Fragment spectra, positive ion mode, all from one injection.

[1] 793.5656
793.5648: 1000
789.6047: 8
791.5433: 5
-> Ion formula probably C40H82NaO13+. This ion alone may not settle the call. Observed at 457 s.

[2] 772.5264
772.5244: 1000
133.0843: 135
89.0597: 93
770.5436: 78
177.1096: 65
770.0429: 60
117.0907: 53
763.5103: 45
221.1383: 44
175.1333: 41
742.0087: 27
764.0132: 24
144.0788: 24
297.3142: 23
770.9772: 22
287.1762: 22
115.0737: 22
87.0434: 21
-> By mass alone: 117.0907 C6H13O2+, 89.0597 C4H9O2+, 87.0434 C4H7O2+. Commonly read as 89.0597 (polyethylene glycol unit), though other structures fit. Observed at 472 s.

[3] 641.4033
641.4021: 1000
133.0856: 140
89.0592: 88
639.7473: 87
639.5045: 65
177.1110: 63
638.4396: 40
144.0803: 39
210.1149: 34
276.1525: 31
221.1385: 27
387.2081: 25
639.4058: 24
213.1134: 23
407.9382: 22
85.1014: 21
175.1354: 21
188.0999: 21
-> Ion formula probably C36H58NaO8+. A better scan would help confirm this. Observed at 464 s.

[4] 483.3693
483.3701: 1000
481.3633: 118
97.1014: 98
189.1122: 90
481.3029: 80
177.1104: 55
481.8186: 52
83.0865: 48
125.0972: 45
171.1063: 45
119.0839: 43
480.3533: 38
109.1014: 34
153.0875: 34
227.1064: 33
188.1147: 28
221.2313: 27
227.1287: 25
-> By mass alone: 109.1014 C8H13+, 97.1014 C7H13+. Observed at 456 s.

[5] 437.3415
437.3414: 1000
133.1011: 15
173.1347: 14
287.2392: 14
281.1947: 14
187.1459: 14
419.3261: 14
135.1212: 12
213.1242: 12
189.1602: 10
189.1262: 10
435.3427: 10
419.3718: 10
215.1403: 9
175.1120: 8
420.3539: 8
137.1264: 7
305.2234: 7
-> Composition C30H45O2+; not identified further. Observed at 470 s.

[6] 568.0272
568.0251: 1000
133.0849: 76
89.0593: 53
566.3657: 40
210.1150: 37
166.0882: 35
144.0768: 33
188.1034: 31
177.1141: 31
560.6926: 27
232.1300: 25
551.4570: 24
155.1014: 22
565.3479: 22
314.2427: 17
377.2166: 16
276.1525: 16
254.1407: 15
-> By mass alone: 89.0593 C4H9O2+. Commonly read as 89.0593 (polyethylene glycol unit), though other structures fit. Observed at 468 s.

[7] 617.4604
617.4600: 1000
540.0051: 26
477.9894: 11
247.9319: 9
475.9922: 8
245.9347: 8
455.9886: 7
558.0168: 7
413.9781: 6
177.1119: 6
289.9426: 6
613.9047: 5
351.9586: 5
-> Ion formula probably C32H66NaO9+. This ion alone may not settle the call. Observed at 462 s.

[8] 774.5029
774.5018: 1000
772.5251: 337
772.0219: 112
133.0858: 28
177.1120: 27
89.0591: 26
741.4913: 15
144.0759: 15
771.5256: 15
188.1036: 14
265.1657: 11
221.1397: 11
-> By mass alone: 133.0858 C6H13O3+, 89.0591 C4H9O2+. Observed at 472 s.

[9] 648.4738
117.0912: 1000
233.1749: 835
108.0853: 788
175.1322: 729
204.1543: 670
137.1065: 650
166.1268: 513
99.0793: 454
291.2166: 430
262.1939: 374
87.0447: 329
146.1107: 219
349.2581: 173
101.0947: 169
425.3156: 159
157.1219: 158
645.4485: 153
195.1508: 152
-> By mass alone: 157.1219 C9H17O2+, 137.1065 C8H13N2+, 117.0912 C6H13O2+. Observed at 458 s.

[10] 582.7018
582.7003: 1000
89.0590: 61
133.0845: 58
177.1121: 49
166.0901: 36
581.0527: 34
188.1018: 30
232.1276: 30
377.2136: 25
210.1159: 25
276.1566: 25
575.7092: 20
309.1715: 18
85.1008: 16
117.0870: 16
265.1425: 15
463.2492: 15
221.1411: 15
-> By mass alone: 89.0590 C4H9O2+, 85.1008 C6H13+. Commonly read as 89.0590 (polyethylene glycol unit), though other structures fit. Observed at 467 s.

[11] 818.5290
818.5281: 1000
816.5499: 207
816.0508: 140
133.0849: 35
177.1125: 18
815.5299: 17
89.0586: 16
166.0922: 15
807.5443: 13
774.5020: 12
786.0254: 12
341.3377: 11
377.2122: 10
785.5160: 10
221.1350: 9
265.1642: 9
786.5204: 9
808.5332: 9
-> Ion formula probably C46H77NO9P+. A better scan would help confirm this. Observed at 471 s.

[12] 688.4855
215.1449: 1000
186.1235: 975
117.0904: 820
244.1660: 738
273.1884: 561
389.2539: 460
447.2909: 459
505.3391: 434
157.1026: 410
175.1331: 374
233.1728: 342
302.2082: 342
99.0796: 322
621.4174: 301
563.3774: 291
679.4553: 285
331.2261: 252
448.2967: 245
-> No confident match or formula. Observed at 469 s.

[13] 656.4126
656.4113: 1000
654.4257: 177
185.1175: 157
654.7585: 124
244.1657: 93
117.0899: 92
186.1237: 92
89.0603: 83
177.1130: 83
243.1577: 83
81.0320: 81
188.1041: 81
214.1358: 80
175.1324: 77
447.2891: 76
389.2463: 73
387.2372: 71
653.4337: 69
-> By mass alone: 89.0603 C4H9O2+. Commonly read as 89.0603 (polyethylene glycol unit), though other structures fit. Observed at 463 s.

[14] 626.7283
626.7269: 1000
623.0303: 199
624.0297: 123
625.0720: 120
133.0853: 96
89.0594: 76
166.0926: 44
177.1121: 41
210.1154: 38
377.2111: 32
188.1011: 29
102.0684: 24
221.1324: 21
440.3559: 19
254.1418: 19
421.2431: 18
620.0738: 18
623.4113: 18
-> By mass alone: 89.0594 C4H9O2+. Commonly read as 89.0594 (polyethylene glycol unit), though other structures fit. Observed at 464 s.

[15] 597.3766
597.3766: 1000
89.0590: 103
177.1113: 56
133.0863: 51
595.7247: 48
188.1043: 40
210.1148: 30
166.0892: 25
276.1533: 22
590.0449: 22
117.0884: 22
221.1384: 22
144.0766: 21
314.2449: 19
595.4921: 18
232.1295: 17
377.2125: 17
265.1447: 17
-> By mass alone: 144.0766 C5H10N3O2+, 133.0863 C6H13O3+, 89.0590 C4H9O2+. Commonly read as 133.0863 (polyethylene glycol unit), 89.0590 (polyethylene glycol unit), though other structures fit. Observed at 466 s.

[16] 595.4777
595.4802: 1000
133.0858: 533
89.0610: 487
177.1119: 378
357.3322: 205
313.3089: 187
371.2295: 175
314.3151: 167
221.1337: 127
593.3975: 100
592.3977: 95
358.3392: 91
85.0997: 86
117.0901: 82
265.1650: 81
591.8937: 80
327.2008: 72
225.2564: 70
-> C32H67O9+; most likely C32H66O9 as [M+H]+. No structure assigned. Observed at 462 s.

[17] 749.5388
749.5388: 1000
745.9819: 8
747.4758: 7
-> Ion formula probably C38H78NaO12+. This ion alone may not settle the call. Observed at 456 s.

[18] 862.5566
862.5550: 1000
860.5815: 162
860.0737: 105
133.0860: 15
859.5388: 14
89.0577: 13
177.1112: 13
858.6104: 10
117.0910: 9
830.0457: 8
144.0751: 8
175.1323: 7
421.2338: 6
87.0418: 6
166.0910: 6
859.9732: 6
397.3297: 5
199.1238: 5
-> By mass alone: 133.0860 C6H13O3+, 117.0910 C6H13O2+. Observed at 467 s.

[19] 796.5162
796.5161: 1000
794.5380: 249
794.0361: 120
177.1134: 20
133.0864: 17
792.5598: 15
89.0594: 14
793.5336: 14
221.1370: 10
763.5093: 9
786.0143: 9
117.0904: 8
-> By mass alone: 133.0864 C6H13O3+, 89.0594 C4H9O2+. Observed at 471 s.

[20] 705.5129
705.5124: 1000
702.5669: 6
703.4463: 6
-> Ion formula probably C36H74NaO11+. This ion alone may not settle the call. Observed at 459 s.

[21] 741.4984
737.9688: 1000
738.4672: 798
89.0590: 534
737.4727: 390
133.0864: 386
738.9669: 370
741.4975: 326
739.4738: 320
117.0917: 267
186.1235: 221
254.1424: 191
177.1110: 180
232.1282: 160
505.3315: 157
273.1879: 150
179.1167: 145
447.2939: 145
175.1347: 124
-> By mass alone: 133.0864 C6H13O3+, 89.0590 C4H9O2+. Commonly read as 133.0864 (polyethylene glycol unit), 89.0590 (polyethylene glycol unit), though other structures fit. Observed at 473 s.

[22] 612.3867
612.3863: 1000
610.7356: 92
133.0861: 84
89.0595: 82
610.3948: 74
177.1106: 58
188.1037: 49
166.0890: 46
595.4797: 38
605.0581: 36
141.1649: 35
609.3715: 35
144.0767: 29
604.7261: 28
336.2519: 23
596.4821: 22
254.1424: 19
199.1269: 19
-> By mass alone: 144.0767 C5H10N3O2+, 133.0861 C6H13O3+, 89.0595 C4H9O2+. Commonly read as 133.0861 (polyethylene glycol unit), 89.0595 (polyethylene glycol unit), though other structures fit. Observed at 465 s.

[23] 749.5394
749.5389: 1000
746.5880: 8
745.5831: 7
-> Ion formula probably C38H78NaO12+. This ion alone may not settle the call. Observed at 457 s.

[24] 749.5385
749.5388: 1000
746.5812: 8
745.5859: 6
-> Ion formula probably C38H78NaO12+. This ion alone may not settle the call. Observed at 456 s.

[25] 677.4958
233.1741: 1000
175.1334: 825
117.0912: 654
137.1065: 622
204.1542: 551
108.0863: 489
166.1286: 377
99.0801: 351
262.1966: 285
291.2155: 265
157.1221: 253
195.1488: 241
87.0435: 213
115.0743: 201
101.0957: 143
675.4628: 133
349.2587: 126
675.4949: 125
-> By mass alone: 157.1221 C9H17O2+, 137.1065 C8H13N2+, 117.0912 C6H13O2+, 99.0801 C6H11O+, 87.0435 C4H7O2+. Observed at 469 s.
